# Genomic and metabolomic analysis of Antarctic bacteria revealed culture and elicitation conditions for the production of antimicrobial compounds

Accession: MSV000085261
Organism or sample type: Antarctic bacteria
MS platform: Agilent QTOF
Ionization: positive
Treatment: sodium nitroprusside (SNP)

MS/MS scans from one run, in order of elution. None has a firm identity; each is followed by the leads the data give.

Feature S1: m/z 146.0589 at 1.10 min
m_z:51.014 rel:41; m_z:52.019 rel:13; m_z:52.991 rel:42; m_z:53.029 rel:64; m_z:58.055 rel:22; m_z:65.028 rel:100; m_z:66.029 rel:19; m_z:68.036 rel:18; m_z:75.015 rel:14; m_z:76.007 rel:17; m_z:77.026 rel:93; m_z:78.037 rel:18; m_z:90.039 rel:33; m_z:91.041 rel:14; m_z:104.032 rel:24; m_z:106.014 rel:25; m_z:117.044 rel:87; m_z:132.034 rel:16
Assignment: Ion formula probably C9H8NO+. A better scan would help confirm this. Some main peaks are unassigned, so the spectrum may be mixed.

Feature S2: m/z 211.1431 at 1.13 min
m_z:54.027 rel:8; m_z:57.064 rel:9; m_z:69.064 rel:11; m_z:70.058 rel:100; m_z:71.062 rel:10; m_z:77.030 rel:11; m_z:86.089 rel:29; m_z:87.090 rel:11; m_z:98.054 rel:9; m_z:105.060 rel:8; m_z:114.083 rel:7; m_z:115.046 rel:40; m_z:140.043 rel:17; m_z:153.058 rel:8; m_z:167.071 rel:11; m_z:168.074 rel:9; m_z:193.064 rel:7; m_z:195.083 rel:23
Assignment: Composition C11H19N2O2+; not identified further. A better scan would help confirm this. Some main peaks are unassigned, so the spectrum may be mixed.

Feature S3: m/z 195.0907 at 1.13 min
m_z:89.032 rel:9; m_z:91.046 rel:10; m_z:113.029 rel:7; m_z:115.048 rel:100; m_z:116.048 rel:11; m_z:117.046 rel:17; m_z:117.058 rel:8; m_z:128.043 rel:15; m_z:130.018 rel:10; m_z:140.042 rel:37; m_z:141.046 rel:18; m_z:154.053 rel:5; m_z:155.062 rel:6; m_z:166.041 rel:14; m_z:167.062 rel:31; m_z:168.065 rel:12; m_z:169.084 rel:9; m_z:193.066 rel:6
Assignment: Ion formula probably C13H11N2+. A better scan would help confirm this. Some main peaks are unassigned, so the spectrum may be mixed.

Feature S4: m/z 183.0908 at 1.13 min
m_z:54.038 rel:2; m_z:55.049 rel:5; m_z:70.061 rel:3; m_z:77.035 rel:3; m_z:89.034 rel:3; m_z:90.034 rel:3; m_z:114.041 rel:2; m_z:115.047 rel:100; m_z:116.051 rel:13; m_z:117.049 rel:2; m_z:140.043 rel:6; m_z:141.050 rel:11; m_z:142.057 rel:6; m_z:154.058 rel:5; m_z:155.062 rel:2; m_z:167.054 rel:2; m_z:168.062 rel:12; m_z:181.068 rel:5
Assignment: Composition C12H11N2+; not identified further. A better scan would help confirm this. Some main peaks are unassigned, so the spectrum may be mixed.

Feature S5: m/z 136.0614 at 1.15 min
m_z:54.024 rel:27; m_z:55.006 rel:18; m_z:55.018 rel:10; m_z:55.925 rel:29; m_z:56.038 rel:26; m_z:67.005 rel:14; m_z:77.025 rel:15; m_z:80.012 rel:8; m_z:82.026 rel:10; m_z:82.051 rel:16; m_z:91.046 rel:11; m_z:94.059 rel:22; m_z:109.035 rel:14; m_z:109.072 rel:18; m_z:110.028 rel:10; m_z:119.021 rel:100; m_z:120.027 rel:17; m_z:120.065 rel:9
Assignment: Ion formula probably C5H6N5+. Some main peaks are unassigned, so the spectrum may be mixed.

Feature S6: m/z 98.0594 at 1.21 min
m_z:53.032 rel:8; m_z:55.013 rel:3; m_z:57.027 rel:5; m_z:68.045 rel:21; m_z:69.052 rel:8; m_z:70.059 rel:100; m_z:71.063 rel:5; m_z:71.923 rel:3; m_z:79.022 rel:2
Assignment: Composition C5H8NO+; not identified further. A better scan would help confirm this. Some main peaks are unassigned, so the spectrum may be mixed.

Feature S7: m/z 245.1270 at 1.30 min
m_z:69.006 rel:4; m_z:70.040 rel:100; m_z:71.043 rel:6; m_z:98.033 rel:10; m_z:120.051 rel:66; m_z:121.029 rel:4 annotation:C7H5O2+; m_z:121.057 rel:13; m_z:153.032 rel:3; m_z:154.048 rel:3; m_z:155.046 rel:2; m_z:158.069 rel:4; m_z:167.033 rel:6; m_z:172.076 rel:9 annotation:C11H10NO+ (C3H7NO lost); m_z:173.079 rel:5; m_z:217.111 rel:4; m_z:219.068 rel:3
Assignment: [M+H]+ of C14H16N2O2; a weak lead is cyclo(L-Phe-D-Pro), O=C1NC(Cc2ccccc2)C(=O)N2CCCC12 or something close to it. Likely class: Carboxylic acids and derivatives. A better scan would help confirm this.
Candidates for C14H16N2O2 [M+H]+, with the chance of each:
  cyclo(L-Phe-D-Pro), O=C1NC(Cc2ccccc2)C(=O)N2CCCC12 (0.54)
  not listed (0.46)

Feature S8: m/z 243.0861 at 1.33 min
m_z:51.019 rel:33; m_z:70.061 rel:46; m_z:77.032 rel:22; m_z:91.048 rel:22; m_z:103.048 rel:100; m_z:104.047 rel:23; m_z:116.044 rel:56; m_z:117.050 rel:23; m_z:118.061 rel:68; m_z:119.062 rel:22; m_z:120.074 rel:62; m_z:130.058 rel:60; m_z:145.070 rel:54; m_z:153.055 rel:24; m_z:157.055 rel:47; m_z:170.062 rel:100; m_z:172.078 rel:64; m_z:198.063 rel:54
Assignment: Composition C12H11N4O2+; not identified further. A better scan would help confirm this. Some main peaks are unassigned, so the spectrum may be mixed.

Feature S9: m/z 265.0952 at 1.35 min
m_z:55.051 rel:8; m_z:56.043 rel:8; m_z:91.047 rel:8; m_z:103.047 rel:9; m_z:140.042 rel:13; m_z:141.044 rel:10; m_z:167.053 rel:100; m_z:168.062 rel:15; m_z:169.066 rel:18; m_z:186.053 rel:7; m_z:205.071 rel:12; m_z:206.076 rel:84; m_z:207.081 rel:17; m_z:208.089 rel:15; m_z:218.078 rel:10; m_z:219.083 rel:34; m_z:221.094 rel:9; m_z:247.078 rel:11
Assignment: Ion formula probably C16H13N2O2+. A better scan would help confirm this. Some main peaks are unassigned, so the spectrum may be mixed.

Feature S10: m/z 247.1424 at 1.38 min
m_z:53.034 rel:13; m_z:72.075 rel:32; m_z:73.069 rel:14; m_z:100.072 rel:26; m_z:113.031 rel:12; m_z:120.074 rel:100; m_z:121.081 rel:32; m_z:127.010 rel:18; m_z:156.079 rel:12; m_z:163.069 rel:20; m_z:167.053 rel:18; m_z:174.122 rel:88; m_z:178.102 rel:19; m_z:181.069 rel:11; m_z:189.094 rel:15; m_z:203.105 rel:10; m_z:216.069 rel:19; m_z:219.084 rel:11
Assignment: Ion formula probably C14H19N2O2+. A better scan would help confirm this. Some main peaks are unassigned, so the spectrum may be mixed.

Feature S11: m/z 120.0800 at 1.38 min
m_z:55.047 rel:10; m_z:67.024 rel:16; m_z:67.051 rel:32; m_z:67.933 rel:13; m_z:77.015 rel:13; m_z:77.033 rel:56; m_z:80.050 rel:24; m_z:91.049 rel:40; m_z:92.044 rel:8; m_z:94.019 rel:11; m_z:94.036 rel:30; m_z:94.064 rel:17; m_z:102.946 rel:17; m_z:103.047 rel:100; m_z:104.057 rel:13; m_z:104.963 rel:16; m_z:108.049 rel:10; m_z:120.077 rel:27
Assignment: Composition C8H10N+; not identified further. A better scan would help confirm this. Some main peaks are unassigned, so the spectrum may be mixed.

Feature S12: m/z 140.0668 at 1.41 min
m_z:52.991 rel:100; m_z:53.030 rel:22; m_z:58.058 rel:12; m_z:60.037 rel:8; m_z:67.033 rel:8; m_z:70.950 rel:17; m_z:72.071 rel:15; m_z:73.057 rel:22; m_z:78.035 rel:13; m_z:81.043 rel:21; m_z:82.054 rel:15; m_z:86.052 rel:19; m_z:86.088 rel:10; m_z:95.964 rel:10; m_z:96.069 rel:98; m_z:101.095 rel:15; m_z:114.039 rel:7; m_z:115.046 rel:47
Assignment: Ion formula probably C5H11NNaO2+. A better scan would help confirm this. Some main peaks are unassigned, so the spectrum may be mixed.

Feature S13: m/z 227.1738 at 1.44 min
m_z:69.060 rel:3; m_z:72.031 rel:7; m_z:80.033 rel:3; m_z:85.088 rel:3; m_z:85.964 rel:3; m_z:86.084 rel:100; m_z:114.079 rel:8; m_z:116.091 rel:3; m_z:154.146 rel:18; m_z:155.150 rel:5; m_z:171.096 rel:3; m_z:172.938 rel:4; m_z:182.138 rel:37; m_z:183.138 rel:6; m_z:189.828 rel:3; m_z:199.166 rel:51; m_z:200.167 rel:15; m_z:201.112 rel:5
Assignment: Ion formula probably C12H23N2O2+. Likely class: Carboxylic acids and derivatives. A better scan would help confirm this.
Candidates, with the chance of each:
  Leucylleucine, CC(C)CC(N)C(=O)NC(CC(C)C)C(=O)O as [M+H-H2O]+ (0.15)
  Cyclo-(Leu-Ile), CCC(C)C1N=C(O)C(CC(C)C)N=C1O as [M+H]+ (0.04)
  not listed (0.81)

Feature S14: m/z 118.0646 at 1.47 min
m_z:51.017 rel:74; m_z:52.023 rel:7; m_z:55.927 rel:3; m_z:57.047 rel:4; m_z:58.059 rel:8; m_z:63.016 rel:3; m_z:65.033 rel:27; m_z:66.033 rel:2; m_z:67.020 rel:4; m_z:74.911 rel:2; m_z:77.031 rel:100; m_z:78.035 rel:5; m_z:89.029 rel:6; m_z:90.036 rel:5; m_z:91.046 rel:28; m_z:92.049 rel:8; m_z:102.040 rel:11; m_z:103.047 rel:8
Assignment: Ion formula probably C8H8N+. A better scan would help confirm this. Some main peaks are unassigned, so the spectrum may be mixed.

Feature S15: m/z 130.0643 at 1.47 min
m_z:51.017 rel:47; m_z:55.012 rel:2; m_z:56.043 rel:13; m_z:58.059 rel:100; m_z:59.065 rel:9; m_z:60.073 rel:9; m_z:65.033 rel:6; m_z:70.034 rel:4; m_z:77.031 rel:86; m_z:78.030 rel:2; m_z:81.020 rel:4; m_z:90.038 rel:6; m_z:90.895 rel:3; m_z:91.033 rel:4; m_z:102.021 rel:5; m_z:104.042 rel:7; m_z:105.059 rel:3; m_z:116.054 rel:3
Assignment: Composition C9H8N+; not identified further. A better scan would help confirm this. Some main peaks are unassigned, so the spectrum may be mixed.

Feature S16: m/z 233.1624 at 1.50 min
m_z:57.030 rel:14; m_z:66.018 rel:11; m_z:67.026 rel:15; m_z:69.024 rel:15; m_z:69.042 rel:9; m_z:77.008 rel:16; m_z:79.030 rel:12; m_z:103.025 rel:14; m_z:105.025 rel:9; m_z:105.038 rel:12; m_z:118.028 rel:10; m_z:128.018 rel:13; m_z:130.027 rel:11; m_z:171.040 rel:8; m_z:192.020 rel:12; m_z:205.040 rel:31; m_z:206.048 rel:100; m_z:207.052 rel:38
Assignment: Ion formula probably C14H21N2O+. A better scan would help confirm this. Some main peaks are unassigned, so the spectrum may be mixed.

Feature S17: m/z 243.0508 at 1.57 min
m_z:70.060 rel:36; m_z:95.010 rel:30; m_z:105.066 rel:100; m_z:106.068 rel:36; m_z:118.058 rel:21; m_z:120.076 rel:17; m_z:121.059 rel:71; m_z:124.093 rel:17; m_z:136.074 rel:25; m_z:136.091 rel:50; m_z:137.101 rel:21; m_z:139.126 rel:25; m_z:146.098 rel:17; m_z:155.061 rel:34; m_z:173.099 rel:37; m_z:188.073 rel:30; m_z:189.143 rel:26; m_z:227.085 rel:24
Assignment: Ion formula probably C14H8N2NaO+. Another ion of the same compound would help confirm this. Some main peaks are unassigned, so the spectrum may be mixed.

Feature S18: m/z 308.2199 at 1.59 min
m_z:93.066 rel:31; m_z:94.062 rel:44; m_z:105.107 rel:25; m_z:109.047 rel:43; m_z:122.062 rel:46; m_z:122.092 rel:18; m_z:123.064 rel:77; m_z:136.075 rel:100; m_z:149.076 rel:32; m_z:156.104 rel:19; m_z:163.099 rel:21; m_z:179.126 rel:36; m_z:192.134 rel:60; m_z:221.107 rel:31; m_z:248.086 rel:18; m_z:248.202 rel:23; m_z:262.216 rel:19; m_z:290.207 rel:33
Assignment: Ion formula probably C18H30NO3+. Some main peaks are unassigned, so the spectrum may be mixed.

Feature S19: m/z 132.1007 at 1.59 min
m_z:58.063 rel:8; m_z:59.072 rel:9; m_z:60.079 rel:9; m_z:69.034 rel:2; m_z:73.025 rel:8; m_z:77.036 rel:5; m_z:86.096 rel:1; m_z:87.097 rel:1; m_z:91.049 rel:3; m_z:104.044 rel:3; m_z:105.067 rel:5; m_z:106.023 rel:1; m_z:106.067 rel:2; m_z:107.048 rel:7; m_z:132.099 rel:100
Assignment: Neutral losses: CH2O2 to 86.096. Small ions: 86.096 C5H12N+, 60.079 C3H10N+, 58.063 C3H8N+. Ranked ion formulas (unconfirmed): C6H14NO2+ 0.30. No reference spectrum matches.

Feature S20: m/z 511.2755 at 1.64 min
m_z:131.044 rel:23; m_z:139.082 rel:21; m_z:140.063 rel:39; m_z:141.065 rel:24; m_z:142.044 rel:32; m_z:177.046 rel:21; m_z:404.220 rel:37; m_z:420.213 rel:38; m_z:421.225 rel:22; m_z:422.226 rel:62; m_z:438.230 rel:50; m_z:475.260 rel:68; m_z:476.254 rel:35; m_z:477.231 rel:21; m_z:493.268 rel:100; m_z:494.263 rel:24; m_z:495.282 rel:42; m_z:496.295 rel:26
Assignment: Neutral losses: H2O to 493.268, C3H9NO2 to 420.213. No formula scored well. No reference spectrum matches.

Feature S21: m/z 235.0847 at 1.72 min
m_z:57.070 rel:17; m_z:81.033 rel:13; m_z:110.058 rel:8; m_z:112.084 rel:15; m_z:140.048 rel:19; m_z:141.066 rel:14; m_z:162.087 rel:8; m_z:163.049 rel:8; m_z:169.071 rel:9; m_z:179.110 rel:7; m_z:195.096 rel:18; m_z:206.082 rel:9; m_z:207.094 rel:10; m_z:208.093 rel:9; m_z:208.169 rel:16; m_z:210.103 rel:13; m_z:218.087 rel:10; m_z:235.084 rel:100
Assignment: Ion formula probably C15H11N2O+. A better scan would help confirm this.

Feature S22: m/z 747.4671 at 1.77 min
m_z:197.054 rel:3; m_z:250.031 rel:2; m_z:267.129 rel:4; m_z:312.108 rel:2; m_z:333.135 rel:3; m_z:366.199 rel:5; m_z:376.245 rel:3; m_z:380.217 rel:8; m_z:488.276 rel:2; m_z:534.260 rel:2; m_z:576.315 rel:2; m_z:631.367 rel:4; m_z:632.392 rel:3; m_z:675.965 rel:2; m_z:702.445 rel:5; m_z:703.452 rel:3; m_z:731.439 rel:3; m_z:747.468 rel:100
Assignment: Neutral losses: CH3NO to 702.445. Ranked ion formulas (unconfirmed): C43H63N4O7+ 0.09. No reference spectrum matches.

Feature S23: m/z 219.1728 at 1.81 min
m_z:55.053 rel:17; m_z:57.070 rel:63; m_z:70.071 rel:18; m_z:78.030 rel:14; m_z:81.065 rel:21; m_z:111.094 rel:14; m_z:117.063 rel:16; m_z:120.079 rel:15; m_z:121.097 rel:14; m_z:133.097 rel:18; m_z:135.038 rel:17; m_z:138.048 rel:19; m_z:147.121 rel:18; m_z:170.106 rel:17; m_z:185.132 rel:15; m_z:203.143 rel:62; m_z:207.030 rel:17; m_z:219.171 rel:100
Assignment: Ion formula probably C15H23O+.

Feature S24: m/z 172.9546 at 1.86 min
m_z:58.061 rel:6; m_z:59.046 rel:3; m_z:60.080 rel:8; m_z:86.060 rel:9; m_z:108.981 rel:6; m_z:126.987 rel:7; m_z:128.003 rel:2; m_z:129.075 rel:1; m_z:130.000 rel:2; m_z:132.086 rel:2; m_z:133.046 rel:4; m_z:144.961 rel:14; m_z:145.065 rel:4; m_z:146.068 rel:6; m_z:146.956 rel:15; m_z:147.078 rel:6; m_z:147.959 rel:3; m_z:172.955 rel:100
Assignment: Ion formula probably C7H3Cl2O+. A better scan would help confirm this.

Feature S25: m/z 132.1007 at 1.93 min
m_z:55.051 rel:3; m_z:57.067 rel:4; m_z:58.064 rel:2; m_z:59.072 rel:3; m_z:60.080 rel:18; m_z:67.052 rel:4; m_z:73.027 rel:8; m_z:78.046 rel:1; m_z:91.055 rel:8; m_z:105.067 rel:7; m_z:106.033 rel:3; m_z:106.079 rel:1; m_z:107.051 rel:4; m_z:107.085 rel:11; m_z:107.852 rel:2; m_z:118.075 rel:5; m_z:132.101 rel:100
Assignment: Ion formula probably C6H14NO2+.
